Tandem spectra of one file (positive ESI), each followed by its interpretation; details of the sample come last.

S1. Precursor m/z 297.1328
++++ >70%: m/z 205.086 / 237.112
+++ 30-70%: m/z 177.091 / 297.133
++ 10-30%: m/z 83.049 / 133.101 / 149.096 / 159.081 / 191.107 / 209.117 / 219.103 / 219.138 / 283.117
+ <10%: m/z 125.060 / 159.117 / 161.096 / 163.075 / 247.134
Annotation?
By mass alone: 159.117 C12H15+, 149.096 C10H13O+, 133.101 C10H13+, 125.060 C7H9O2+, 83.049 C5H7O+. tR 450 s.

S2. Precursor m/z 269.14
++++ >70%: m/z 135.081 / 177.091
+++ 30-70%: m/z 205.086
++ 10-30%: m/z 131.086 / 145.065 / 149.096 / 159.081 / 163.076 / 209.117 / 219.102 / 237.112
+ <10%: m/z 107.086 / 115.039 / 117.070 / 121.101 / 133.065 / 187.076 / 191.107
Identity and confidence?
By mass alone: 149.096 C10H13O+, 135.081 C9H11O+, 131.086 C10H11+, 121.101 C9H13+, 117.070 C9H9+, 115.039 C5H7O3+, 107.086 C8H11+. tR 453 s.

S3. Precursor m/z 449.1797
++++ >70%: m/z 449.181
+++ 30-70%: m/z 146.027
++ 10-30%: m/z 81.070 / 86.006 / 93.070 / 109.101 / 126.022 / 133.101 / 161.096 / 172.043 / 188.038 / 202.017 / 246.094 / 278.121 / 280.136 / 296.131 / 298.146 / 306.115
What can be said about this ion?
By mass alone: 133.101 C10H13+, 109.101 C8H13+, 93.070 C7H9+, 81.070 C6H9+. tR 478 s.

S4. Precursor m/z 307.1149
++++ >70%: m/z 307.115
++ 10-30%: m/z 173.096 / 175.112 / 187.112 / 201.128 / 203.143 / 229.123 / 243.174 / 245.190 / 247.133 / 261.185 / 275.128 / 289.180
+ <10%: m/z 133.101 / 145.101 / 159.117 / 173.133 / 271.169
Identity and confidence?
By mass alone: 133.101 C10H13+. tR 498 s.

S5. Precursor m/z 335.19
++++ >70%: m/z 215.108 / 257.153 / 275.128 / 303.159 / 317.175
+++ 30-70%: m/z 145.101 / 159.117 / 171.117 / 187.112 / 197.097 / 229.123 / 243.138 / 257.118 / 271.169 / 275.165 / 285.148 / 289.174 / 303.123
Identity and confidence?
Likely calcium adduct ion: CaC18H31O3+. (p = 0.64). tR 500 s.

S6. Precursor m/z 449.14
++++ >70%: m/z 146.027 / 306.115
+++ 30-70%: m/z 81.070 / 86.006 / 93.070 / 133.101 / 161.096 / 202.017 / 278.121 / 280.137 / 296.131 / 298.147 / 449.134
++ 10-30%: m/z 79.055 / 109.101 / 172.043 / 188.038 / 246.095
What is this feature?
By mass alone: 133.101 C10H13+, 109.101 C8H13+, 93.070 C7H9+, 81.070 C6H9+, 79.055 C6H7+. tR 507 s.

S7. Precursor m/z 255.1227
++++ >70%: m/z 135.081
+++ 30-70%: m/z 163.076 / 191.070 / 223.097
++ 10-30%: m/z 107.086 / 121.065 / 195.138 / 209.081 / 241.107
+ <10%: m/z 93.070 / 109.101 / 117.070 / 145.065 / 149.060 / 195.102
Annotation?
By mass alone: 135.081 C9H11O+, 121.065 C8H9O+, 107.086 C8H11+, 93.070 C7H9+. tR 508 s.

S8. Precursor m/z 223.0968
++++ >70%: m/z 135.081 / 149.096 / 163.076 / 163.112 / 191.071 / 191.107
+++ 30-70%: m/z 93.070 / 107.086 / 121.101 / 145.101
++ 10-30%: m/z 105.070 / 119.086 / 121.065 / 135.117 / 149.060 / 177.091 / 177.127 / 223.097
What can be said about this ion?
By mass alone: 163.112 C11H15O+, 149.096 C10H13O+, 135.117 C10H15+, 135.081 C9H11O+, 121.101 C9H13+, 121.065 C8H9O+, 119.086 C9H11+, 107.086 C8H11+, 105.070 C8H9+, 93.070 C7H9+. tR 509 s.

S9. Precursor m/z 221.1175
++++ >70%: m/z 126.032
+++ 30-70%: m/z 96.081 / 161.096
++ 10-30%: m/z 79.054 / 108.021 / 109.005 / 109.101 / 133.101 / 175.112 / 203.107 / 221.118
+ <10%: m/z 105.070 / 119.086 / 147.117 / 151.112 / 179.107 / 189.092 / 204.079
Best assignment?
By mass alone: 151.112 C10H15O+, 133.101 C10H13+, 119.086 C9H11+, 109.101 C8H13+, 105.070 C8H9+, 96.081 C6H10N+, 79.054 C6H7+. tR 518 s.

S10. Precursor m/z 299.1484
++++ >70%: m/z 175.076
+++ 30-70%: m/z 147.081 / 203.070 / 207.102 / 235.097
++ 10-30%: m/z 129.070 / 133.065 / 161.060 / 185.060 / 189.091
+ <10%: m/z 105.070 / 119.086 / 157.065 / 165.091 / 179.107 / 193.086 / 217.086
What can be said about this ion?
By mass alone: 129.070 C10H9+, 119.086 C9H11+, 105.070 C8H9+. tR 540 s.

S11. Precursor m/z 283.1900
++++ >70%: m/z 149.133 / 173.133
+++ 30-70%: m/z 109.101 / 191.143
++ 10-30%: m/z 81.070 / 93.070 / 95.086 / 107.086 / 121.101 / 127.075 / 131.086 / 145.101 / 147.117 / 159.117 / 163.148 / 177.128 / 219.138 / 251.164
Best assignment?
By mass alone: 163.148 C12H19+, 149.133 C11H17+, 147.117 C11H15+, 127.075 C7H11O2+, 121.101 C9H13+, 109.101 C8H13+, 107.086 C8H11+, 95.086 C7H11+, 93.070 C7H9+, 81.070 C6H9+. tR 545 s.

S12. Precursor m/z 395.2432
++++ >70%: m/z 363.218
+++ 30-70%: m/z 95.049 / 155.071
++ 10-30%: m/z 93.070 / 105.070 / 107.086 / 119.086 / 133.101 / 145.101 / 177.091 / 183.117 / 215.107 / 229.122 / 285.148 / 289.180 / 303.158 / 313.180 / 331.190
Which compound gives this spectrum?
By mass alone: 155.071 C8H11O3+, 133.101 C10H13+, 119.086 C9H11+, 107.086 C8H11+, 105.070 C8H9+, 95.049 C6H7O+, 93.070 C7H9+. tR 570 s.

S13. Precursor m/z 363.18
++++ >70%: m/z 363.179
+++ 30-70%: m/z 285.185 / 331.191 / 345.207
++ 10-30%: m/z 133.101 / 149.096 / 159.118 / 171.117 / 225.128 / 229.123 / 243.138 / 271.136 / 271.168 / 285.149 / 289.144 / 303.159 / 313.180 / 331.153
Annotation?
By mass alone: 171.117 C13H15+, 159.118 C12H15+, 149.096 C10H13O+, 133.101 C10H13+. tR 575 s.

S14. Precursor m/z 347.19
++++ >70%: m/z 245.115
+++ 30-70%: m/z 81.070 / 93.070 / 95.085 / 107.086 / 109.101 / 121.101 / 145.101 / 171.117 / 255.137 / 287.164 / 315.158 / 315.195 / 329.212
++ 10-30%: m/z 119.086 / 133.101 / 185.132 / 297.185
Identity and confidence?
By mass alone: 171.117 C13H15+, 133.101 C10H13+, 121.101 C9H13+, 119.086 C9H11+, 109.101 C8H13+, 107.086 C8H11+, 95.085 C7H11+, 93.070 C7H9+, 81.070 C6H9+. tR 599 s.

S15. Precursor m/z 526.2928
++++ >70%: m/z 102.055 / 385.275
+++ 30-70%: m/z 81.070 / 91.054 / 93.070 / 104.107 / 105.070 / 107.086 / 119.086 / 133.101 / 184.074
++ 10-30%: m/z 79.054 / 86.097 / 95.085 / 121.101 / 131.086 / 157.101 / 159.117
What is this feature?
By mass alone: 159.117 C12H15+, 133.101 C10H13+, 131.086 C10H11+, 121.101 C9H13+, 119.086 C9H11+, 107.086 C8H11+, 105.070 C8H9+, 104.107 C5H14NO+, 102.055 C4H8NO2+, 95.085 C7H11+, 93.070 C7H9+, 91.054 C7H7+, 86.097 C5H12N+, 81.070 C6H9+, 79.054 C6H7+. Often a marker: 104.107 (choline), 91.054 (benzyl or tropylium); isomers are possible. tR 600 s.

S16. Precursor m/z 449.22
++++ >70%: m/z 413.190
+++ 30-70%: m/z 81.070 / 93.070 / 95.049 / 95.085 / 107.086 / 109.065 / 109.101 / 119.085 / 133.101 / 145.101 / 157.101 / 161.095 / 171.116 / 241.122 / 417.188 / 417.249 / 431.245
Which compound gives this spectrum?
By mass alone: 171.116 C13H15+, 133.101 C10H13+, 119.085 C9H11+, 109.101 C8H13+, 109.065 C7H9O+, 107.086 C8H11+, 95.085 C7H11+, 93.070 C7H9+, 81.070 C6H9+. tR 601 s.

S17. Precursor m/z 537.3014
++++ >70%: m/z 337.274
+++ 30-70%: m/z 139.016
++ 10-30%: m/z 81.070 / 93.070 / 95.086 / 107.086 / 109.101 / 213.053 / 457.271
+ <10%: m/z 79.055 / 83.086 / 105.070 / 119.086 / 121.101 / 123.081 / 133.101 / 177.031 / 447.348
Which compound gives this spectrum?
By mass alone: 133.101 C10H13+, 123.081 C8H11O+, 121.101 C9H13+, 119.086 C9H11+, 109.101 C8H13+, 107.086 C8H11+, 105.070 C8H9+, 95.086 C7H11+, 93.070 C7H9+, 83.086 C6H11+, 81.070 C6H9+, 79.055 C6H7+. tR 602 s.

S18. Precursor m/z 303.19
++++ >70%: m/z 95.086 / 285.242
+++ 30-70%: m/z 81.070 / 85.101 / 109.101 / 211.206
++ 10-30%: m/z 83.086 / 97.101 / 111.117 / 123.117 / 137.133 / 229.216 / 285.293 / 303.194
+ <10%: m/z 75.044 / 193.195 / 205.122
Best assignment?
By mass alone: 137.133 C10H17+, 123.117 C9H15+, 111.117 C8H15+, 109.101 C8H13+, 97.101 C7H13+, 95.086 C7H11+, 85.101 C6H13+, 83.086 C6H11+, 81.070 C6H9+. tR 603 s.

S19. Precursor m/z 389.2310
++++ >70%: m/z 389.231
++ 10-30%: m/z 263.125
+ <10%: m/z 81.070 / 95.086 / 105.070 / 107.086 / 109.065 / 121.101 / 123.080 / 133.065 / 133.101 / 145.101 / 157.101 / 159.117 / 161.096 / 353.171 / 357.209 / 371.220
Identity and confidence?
By mass alone: 159.117 C12H15+, 133.101 C10H13+, 123.080 C8H11O+, 121.101 C9H13+, 109.065 C7H9O+, 107.086 C8H11+, 105.070 C8H9+, 95.086 C7H11+, 81.070 C6H9+. tR 624 s.

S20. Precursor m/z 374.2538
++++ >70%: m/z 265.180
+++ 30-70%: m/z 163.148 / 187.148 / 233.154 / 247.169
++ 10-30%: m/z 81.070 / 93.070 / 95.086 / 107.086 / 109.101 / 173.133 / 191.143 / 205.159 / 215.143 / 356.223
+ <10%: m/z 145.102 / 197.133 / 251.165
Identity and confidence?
By mass alone: 173.133 C13H17+, 163.148 C12H19+, 109.101 C8H13+, 107.086 C8H11+, 95.086 C7H11+, 93.070 C7H9+, 81.070 C6H9+. tR 626 s.

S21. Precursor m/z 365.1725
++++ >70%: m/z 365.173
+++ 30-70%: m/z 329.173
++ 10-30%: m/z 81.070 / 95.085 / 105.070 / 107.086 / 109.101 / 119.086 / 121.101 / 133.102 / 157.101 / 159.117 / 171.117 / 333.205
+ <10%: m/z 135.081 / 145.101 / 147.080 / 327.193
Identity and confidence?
By mass alone: 171.117 C13H15+, 159.117 C12H15+, 135.081 C9H11O+, 133.102 C10H13+, 121.101 C9H13+, 119.086 C9H11+, 109.101 C8H13+, 107.086 C8H11+, 105.070 C8H9+, 95.085 C7H11+, 81.070 C6H9+. tR 631 s.

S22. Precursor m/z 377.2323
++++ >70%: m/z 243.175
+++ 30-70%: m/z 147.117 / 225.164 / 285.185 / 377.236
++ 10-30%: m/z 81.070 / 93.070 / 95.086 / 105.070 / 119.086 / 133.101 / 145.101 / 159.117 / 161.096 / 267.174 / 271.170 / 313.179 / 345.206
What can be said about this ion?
By mass alone: 159.117 C12H15+, 147.117 C11H15+, 133.101 C10H13+, 119.086 C9H11+, 105.070 C8H9+, 95.086 C7H11+, 93.070 C7H9+, 81.070 C6H9+. tR 633 s.

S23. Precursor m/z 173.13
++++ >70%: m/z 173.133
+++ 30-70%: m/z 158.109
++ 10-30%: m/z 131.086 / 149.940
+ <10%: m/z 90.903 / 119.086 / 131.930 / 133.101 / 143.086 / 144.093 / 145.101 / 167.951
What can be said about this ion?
Unassigned. tR 635 s.

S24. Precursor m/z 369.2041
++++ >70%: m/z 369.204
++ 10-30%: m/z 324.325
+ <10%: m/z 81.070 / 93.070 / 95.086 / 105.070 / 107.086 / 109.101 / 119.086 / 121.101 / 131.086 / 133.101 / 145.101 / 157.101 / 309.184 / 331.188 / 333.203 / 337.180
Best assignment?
By mass alone: 133.101 C10H13+, 131.086 C10H11+, 121.101 C9H13+, 119.086 C9H11+, 109.101 C8H13+, 107.086 C8H11+, 105.070 C8H9+, 95.086 C7H11+, 93.070 C7H9+, 81.070 C6H9+. tR 638 s.

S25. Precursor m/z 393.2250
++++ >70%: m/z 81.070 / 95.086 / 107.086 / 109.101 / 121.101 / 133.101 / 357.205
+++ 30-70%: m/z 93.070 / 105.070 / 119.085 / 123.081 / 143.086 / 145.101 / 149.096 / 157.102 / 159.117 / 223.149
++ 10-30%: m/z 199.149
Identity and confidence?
By mass alone: 159.117 C12H15+, 149.096 C10H13O+, 143.086 C11H11+, 133.101 C10H13+, 123.081 C8H11O+, 121.101 C9H13+, 119.085 C9H11+, 109.101 C8H13+, 107.086 C8H11+, 105.070 C8H9+, 95.086 C7H11+, 93.070 C7H9+, 81.070 C6H9+. tR 641 s.

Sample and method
Source given for the study: environmental samples
Instrument: Q Exactive
Study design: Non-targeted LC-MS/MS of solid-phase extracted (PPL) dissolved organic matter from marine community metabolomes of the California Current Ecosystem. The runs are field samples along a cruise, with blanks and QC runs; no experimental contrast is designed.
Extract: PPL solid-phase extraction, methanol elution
Latitude and longitude as deposited: 34.85 N, 121.44 W
Method: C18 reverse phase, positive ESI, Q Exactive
Material: seawater dissolved organic matter
Title: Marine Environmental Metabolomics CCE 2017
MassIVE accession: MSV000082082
